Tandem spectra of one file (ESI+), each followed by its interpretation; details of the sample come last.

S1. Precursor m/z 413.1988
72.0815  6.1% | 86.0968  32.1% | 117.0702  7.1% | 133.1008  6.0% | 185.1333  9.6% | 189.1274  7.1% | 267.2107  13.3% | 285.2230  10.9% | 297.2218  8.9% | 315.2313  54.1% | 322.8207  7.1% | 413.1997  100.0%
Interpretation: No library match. No formula scored well. Low-mass fragments fit 133.1008 C10H13+, 117.0702 C9H9+, 86.0968 C5H12N+. Possible markers: 86.0968 (leucine or isoleucine immonium). RT = 3.1 min

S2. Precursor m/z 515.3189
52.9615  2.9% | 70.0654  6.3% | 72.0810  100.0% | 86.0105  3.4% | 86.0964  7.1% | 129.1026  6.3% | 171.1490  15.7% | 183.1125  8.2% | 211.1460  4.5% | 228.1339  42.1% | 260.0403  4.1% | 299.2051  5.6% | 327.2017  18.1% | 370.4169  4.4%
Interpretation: Likely formula C23H42N6O7 ([M+H]+, ion C23H43N6O7+). Estimated probability 0.79. RT = 2.3 min.
Assigned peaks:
  m/z 70.0654 C4H8N+
  m/z 72.0810 C4H10N+
  m/z 86.0964 C5H12N+
  m/z 129.1026 C6H13N2O+
  m/z 171.1490 C9H19N2O+
  m/z 183.1125 C9H15N2O2+
  m/z 228.1339 C10H18N3O3+
  m/z 260.0403 C10H6N5O4+
  m/z 327.2017 C15H27N4O4+
Structure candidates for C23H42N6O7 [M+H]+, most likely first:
  CC(NC(=O)C(NC(=O)C(C)NC(=O)CNC(=O)C(NC(=O)C(N)C(C)C)C(C)C)C(C)C)C(=O)O (in silico) (13%)
  other (87%)

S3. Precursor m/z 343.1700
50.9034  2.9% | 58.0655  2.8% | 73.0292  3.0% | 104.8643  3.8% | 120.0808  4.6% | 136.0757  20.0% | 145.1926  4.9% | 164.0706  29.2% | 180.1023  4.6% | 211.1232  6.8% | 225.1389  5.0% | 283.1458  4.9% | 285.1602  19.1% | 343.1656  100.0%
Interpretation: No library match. No formula scored well. Low-mass fragments fit 136.0757 C8H10NO+, 120.0808 C8H10N+, 58.0655 C3H8N+. Possible markers: 136.0757 (tyrosine immonium), 120.0808 (phenylalanine immonium). RT = 3.9 min

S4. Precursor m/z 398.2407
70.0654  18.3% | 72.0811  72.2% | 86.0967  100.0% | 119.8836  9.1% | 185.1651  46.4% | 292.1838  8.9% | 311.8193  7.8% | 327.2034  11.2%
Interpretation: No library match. No formula scored well. Low-mass fragments fit 86.0967 C5H12N+, 72.0811 C4H10N+, 70.0654 C4H8N+. Possible markers: 86.0967 (leucine or isoleucine immonium), 70.0654 (proline immonium). RT = 2.9 min

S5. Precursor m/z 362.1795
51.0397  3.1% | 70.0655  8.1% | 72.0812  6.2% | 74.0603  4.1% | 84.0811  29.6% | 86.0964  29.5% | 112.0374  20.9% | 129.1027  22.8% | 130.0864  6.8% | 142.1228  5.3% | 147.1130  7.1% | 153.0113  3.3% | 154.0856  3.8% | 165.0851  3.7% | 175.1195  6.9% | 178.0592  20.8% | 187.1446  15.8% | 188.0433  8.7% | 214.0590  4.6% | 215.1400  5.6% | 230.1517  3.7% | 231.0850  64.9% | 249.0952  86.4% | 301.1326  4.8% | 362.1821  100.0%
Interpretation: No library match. No formula scored well. Low-mass fragments fit 147.1130 C6H15N2O2+, 142.1228 C8H16NO+, 130.0864 C6H12NO2+, 129.1027 C6H13N2O+, 86.0964 C5H12N+, 84.0811 C5H10N+, 72.0812 C4H10N+, 70.0655 C4H8N+. Possible markers: 86.0964 (leucine or isoleucine immonium), 84.0811 (lysine or pipecolate immonium). RT = 0.4 min

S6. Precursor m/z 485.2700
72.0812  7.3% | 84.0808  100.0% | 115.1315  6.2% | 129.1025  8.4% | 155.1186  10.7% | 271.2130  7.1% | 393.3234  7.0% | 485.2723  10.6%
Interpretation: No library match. Formula candidates: C20H41N2O11+ (68% of fragment height). Low-mass fragments fit 129.1025 C6H13N2O+, 84.0808 C5H10N+, 72.0812 C4H10N+. Possible markers: 84.0808 (lysine or pipecolate immonium). RT = 2.0 min

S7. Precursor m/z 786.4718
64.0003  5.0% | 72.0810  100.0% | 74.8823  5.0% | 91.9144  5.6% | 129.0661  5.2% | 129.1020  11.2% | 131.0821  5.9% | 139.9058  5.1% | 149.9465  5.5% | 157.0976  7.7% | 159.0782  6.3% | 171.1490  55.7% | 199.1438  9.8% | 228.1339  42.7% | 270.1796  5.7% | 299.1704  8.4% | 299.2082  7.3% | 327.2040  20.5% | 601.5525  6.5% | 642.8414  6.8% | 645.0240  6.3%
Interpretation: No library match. No formula scored well. Low-mass fragments fit 171.1490 C9H19N2O+, 157.0976 C7H13N2O2+, 129.1020 C6H13N2O+, 129.0661 C5H9N2O2+, 72.0810 C4H10N+. RT = 3.1 min

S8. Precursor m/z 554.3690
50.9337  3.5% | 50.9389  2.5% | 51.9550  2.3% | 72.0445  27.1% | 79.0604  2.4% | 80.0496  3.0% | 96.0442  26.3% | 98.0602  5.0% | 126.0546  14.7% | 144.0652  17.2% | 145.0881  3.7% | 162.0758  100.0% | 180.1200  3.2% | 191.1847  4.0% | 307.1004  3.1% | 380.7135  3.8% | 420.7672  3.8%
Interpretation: Likely formula C30H51NO8 ([M+H]+, ion C30H52NO8+). Class: Steroids and steroid derivatives. Estimated probability 0.90. RT = 4.2 min.
Assigned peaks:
  m/z 72.0445 C3H6NO+
  m/z 96.0442 C5H6NO+
  m/z 98.0602 C5H8NO+
  m/z 126.0546 C6H8NO2+
  m/z 144.0652 C6H10NO3+
  m/z 162.0758 C6H12NO4+

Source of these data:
Organism or sample type: Rattus
Mass spectrometer: Q Exactive
Preparation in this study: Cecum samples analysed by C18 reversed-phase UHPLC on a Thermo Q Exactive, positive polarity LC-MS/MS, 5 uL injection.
Material: cecum
Method: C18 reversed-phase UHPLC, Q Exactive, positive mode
Data set: SEED - Rat Cecum
Keywords: SEED, CMI, rat, cecum
